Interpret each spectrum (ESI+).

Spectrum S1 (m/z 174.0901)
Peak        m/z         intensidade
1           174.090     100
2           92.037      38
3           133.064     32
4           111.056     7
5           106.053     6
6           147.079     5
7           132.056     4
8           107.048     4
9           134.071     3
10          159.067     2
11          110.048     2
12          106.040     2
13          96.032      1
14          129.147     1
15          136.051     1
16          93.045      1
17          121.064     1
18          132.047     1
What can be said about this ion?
Precursor loses HCN to 147.079. By mass alone: 134.071 C7H8N3+, 132.056 C7H6N3+. Formula: undetermined. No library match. Eluted at 711 s.

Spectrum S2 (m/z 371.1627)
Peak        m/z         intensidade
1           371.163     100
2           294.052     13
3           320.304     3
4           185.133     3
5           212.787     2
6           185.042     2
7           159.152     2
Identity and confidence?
Likely siloxane background ion. This scan alone may not settle the call. Confidence 0.93. Eluted at 717 s.

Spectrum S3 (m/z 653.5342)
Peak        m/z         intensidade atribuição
1           599.504     100         C39H67O4+
2           81.071      51          C6H9+
3           95.086      49          C7H11+
4           337.274     44          C21H37O3+
5           617.514     36          C39H69O5+
6           109.102     22          C8H13+
7           93.070      21          C7H9+
8           83.086      17          C6H11+
9           121.102     16          C9H13+
10          79.055      15          C6H7+
11          107.086     15          C8H11+
12          339.290     14          C21H39O3+
13          133.101     13          C10H13+
14          123.117     12          C9H15+
15          97.102      12          C7H13+
16          135.117     12          C10H15+
17          147.117     11          C11H15+
18          119.086     10          C9H11+
Which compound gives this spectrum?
Tentative composition C39H73O7+. Eluted at 708 s.

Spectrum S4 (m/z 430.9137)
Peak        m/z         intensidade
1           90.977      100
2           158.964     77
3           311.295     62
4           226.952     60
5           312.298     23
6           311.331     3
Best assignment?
Reads as salt cluster ion (C6H6O12Na7+). Confidence 0.84. Eluted at 726 s.

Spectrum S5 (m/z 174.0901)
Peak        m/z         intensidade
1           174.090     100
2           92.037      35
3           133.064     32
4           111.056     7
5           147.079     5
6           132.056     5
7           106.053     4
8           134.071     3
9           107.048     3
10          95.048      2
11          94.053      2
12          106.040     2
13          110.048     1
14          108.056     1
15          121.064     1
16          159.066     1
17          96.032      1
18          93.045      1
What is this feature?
Precursor loses HCN to 147.079. By mass alone: 134.071 C7H8N3+, 132.056 C7H6N3+. Formula: undetermined. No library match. Eluted at 727 s.

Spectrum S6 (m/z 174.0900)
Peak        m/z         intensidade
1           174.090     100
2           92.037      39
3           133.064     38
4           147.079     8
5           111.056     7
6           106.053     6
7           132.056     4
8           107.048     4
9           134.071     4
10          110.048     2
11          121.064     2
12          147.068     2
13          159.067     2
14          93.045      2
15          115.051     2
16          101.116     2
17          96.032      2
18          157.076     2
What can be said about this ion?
Precursor loses HCN to 147.079. By mass alone: 134.071 C7H8N3+, 132.056 C7H6N3+. Formula: undetermined. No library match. Eluted at 722 s.

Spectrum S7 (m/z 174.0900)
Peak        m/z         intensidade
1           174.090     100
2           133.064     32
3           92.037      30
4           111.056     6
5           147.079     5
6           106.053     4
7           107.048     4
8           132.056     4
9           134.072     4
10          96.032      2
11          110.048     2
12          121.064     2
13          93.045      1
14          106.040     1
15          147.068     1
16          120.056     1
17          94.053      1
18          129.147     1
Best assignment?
Precursor loses HCN to 147.079. By mass alone: 134.072 C7H8N3+, 132.056 C7H6N3+. Formula: undetermined. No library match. Eluted at 716 s.

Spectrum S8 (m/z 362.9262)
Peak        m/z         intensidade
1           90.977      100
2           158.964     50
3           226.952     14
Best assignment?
Reads as salt cluster ion (C5H5O10Na6+). Confidence 0.94. Eluted at 731 s.

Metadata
Source given for the study: environmental samples
Acquired on: Q Exactive
Preparation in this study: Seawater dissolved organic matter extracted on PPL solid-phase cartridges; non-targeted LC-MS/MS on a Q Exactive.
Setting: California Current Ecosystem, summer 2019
Extract: PPL solid-phase extraction
Material: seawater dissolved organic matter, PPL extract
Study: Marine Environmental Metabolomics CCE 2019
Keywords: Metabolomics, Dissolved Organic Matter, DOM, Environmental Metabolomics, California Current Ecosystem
